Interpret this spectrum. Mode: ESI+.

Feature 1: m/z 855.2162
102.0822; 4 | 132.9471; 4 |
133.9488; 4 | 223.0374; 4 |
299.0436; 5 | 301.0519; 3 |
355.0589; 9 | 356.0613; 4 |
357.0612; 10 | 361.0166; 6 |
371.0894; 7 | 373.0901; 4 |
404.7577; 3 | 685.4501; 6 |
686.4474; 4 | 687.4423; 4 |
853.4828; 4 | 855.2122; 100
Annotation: Tentative composition C42H40NaO18+. A better scan would help confirm this. Estimated probability 0.74. It comes off at 463 s.

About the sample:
MS platform: impact HD
Study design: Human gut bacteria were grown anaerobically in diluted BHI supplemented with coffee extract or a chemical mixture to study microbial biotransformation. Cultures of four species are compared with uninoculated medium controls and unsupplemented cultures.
Run type: blank
Title: Human Gut Bacteria Pilot Biotransformation
